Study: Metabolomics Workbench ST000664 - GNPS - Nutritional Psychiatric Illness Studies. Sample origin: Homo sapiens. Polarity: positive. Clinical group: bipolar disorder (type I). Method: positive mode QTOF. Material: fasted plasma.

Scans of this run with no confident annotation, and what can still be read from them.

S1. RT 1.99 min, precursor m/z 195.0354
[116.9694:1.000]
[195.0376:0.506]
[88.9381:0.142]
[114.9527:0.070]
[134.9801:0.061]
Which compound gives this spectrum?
Reads as inorganic or metal-containing ion. (p = 0.80)

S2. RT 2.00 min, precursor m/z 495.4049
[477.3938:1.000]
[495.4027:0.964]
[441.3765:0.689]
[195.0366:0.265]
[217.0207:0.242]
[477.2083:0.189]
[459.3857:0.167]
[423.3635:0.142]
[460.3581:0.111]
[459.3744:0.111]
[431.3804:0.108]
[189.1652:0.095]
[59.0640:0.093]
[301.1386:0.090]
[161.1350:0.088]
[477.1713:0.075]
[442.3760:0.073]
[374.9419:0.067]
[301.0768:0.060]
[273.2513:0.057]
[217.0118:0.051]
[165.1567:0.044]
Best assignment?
Best ion formula, uncertain: C30H55O5+. A better scan would help confirm this. (p = 0.72).
Peak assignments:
  189.1652: C14H21+
  423.3635: C30H47O+ loss of H8O4
  441.3765: C30H49O2+ loss of 3 H2O
  459.3857: C30H51O3+ loss of 2 H2O
  477.3938: C30H53O4+ loss of H2O
  495.4027: C30H55O5+ precursor

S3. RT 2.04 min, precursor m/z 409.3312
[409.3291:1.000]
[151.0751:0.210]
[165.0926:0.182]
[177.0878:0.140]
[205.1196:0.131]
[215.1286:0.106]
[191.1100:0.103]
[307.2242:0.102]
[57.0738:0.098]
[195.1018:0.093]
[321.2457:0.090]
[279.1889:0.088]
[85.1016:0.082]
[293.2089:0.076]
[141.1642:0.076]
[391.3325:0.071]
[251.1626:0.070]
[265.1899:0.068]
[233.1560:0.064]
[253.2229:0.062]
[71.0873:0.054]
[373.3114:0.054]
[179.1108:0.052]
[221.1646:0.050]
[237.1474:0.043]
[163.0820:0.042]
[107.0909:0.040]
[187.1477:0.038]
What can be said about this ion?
Best ion formula, uncertain: C25H45O4+. A better scan would help confirm this.

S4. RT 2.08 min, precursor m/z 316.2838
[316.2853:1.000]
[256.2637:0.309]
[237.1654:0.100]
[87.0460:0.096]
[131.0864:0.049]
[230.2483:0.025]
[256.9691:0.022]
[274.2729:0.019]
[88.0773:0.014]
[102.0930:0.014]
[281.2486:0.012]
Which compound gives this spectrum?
Likely formula C18H37NO3 ([M+H]+, ion C18H38NO3+). (p = 0.82).
Chance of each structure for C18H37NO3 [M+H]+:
  2-[dodecyl(2-hydroxyethyl)amino]ethyl acetate, CCCCCCCCCCCCN(CCO)CCOC(C)=O (0.45)
  not listed (0.55)
Peak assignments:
  131.0864: C10H11+
  230.2483: C14H32NO+ loss of C4H6O2
  256.2637: C16H34NO+ loss of C2H4O2
  274.2729: C16H36NO2+ loss of C2H2O
  316.2853: C18H38NO3+ precursor

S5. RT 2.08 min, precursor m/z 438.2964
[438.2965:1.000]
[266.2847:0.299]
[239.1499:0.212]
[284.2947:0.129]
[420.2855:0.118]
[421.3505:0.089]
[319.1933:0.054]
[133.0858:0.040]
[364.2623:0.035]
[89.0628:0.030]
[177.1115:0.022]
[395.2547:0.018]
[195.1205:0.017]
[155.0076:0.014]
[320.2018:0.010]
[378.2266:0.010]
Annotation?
Best ion formula, uncertain: C21H45NO6P+. (p = 0.53).
Peak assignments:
  266.2847: C18H36N+
  284.2947: C18H38NO+
  364.2623: C18H39NO4P+ loss of C3H6O2
  395.2547: C19H40O6P+ loss of C2H5N
  420.2855: C21H43NO5P+ loss of H2O
  438.2965: C21H45NO6P+ precursor

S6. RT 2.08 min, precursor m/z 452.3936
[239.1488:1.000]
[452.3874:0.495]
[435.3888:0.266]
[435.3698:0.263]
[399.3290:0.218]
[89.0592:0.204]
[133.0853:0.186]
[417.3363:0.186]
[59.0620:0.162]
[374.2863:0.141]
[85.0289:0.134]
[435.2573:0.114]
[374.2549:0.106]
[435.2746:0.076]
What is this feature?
Best ion formula, uncertain: C24H54NO6+. (p = 0.52).
Chance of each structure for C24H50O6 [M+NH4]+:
  CCCCCCCCCCCCCCOCCOCCOCCOCCOCCO (0.29)
  not listed (0.71)
Peak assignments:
  85.0289: C4H5O2+
  239.1488: C10H23O6+
  435.3698: C24H51O6+ loss of NH3

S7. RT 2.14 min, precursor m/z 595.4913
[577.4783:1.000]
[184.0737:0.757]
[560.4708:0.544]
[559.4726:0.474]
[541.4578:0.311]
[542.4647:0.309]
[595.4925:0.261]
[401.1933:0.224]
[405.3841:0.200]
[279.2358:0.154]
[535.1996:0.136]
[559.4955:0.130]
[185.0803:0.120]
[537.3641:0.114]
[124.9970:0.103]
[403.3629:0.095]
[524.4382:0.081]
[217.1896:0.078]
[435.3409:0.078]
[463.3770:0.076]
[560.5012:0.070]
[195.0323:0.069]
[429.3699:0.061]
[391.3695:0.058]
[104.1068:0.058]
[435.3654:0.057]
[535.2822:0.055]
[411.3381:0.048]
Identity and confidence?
Mass differences fit 2 H2O to 559.4726. Small ions: 104.1068 C5H14NO+.

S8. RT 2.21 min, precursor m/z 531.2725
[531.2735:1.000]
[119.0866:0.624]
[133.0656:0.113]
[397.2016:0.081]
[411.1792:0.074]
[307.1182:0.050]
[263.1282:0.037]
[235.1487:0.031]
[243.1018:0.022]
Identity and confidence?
Best ion formula, uncertain: C33H39O6+. This ion alone may not settle the call. (p = 0.88).
Peak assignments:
  119.0866: C9H11+
  133.0656: C9H9O+
  235.1487: C18H19+
  263.1282: C15H19O4+
  307.1182: C16H19O6+
  397.2016: C24H29O5+
  411.1792: C24H27O6+
  531.2735: C33H39O6+ precursor

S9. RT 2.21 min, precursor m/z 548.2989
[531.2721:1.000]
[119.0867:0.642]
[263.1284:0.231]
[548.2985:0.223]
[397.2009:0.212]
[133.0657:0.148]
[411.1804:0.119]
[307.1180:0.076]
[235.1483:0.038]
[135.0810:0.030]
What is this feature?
Likely formula C33H38O6 ([M+NH4]+, ion C33H42NO6+). (p = 0.90).
Peak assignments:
  119.0867: C9H11+
  133.0657: C9H9O+
  263.1284: C15H19O4+
  307.1180: C16H19O6+
  397.2009: C24H29O5+
  411.1804: C24H27O6+
  531.2721: C33H39O6+ loss of NH3
  548.2985: C33H42NO6+ precursor

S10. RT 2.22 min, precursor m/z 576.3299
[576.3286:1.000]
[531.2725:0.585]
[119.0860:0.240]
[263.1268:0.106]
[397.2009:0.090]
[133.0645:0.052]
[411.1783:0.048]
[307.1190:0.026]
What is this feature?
Candidate ion formulas, none certain: C35H46NO6+ (86% of fragment height); C28H51NO9P+ (90% of fragment height). Mass differences fit C2H7N to 531.2725. Small ions: 119.0860 C9H11+.

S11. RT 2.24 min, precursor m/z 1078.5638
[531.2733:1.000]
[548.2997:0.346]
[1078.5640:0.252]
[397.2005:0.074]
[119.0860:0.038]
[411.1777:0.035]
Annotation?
Best ion formula, uncertain: C66H80NO12+. This ion alone may not settle the call. Much of the strong signal is not assigned to this ion.

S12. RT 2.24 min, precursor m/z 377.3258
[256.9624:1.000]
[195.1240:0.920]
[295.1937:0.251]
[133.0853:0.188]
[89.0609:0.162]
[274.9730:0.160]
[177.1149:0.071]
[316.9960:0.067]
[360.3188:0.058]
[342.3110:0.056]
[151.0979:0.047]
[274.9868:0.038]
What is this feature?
Best ion formula, uncertain: C21H45O5+.

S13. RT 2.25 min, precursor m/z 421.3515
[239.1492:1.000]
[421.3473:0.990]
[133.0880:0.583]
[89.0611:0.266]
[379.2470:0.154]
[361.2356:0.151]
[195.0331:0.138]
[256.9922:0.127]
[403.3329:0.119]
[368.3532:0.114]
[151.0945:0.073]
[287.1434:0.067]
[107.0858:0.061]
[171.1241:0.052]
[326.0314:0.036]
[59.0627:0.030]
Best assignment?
Small ions: 107.0858 C8H11+, 89.0611 C4H9O2+.

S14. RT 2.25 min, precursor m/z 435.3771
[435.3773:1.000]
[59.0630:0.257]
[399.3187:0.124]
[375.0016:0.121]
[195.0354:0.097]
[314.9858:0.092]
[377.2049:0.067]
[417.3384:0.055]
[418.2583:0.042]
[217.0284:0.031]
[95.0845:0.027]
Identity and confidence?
The ion is C23H51N2O5+. This ion alone may not settle the call.

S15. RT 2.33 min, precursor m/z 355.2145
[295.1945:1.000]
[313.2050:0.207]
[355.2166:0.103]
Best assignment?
Mass differences fit C2H2O to 313.2050, C2H4O2 to 295.1945.

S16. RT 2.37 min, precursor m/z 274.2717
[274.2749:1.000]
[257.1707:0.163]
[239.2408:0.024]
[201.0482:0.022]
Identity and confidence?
Best ion formula, uncertain: C16H36NO2+. A better scan would help confirm this.

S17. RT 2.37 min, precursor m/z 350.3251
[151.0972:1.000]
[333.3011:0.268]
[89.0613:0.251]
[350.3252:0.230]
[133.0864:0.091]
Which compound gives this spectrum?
Tentatively 2-[2-(2-tridecoxyethoxy)ethoxy]ethanol, CCCCCCCCCCCCCOCCOCCOCCO or a related isomer (C19H40O4, [M+NH4]+). Likely class: Organooxygen compounds. (p = 0.51).
Chance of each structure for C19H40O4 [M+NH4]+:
  2-[2-(2-tridecoxyethoxy)ethoxy]ethanol, CCCCCCCCCCCCCOCCOCCOCCO (0.51)
  not listed (0.49)
Peak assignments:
  151.0972: C6H15O4+
  333.3011: C19H41O4+ loss of NH3
  350.3252: C19H44NO4+ precursor

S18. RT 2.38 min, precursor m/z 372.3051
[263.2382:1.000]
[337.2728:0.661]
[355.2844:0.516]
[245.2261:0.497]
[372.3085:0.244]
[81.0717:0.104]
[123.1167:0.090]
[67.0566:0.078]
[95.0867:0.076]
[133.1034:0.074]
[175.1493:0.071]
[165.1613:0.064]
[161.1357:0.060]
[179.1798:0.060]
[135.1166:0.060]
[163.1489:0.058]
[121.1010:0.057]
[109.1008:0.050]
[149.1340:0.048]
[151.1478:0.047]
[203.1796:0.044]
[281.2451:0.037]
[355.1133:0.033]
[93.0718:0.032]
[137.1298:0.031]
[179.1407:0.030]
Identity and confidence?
Best ion formula, uncertain: C19H43NNaO4+. This ion alone may not settle the call. (p = 0.83).
Peak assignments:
  95.0867: C7H11+
  109.1008: C8H13+
  121.1010: C9H13+
  123.1167: C9H15+
  135.1166: C10H15+
  149.1340: C11H17+
  151.1478: C11H19+
  163.1489: C12H19+
  175.1493: C13H19+
  179.1798: C13H23+
  203.1796: C15H23+
  263.2382: C18H31O+
  355.2844: C19H40NaO4+ loss of NH3
  372.3085: C19H43NNaO4+ precursor

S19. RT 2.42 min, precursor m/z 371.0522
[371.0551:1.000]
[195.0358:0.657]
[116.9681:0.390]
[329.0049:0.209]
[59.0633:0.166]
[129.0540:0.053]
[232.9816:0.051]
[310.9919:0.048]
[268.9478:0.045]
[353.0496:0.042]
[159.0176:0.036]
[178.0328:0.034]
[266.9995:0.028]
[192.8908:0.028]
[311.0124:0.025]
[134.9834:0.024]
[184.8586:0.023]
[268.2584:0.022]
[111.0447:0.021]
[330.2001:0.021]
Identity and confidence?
Reads as metal adduct ion. (p = 0.78)
